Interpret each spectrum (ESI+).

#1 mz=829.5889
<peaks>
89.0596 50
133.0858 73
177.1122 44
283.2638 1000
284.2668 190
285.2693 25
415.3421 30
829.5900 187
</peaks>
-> Tentatively CCCCCCCCCCCCCCCC(=O)OCCOCCOCCOCCOCCOCCOCCOCCOCCOCCOCCOCCOCCO or a related isomer (C42H84O15, [M+H]+). Confidence 0.64. Observed at 403 s.
Assigned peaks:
  829.5900 precursor
  283.2638 C18H35O2+
  89.0596 C4H9O2+
Ranked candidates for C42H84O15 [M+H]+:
  CCCCCCCCCCCCCCCC(=O)OCCOCCOCCOCCOCCOCCOCCOCCOCCOCCOCCOCCOCCO, p=0.64
  none of these, p=0.36

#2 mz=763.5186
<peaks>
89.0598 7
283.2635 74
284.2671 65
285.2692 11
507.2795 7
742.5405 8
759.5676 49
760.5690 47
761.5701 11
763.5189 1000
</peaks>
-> Tentative composition C38H76NaO13+. This ion alone may not settle the call. Observed at 404 s.

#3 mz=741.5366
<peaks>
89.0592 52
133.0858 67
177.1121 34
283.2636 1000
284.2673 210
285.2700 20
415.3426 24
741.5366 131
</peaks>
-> Likely CCCCCCCCCCCCCCCC(=O)OCCOCCOCCOCCOCCOCCOCCOCCOCCOCCOCCO or a close isomer (C38H76O13, [M+H]+). Confidence 0.74. Observed at 405 s.
Assigned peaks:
  741.5366 precursor
  283.2636 C18H35O2+
  89.0592 C4H9O2+
Ranked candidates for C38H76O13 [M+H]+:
  CCCCCCCCCCCCCCCC(=O)OCCOCCOCCOCCOCCOCCOCCOCCOCCOCCOCCO, p=0.74
  none of these, p=0.26

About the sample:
Organism or sample type: Homo sapiens
MS platform: maXis
Study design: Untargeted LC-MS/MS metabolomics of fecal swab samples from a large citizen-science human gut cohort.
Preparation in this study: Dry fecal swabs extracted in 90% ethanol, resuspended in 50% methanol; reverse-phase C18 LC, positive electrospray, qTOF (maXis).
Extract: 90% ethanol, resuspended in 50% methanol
Material: feces
Clinical group: unhealthy (not otherwise specified)
Dataset: AmericanGut3K dataset
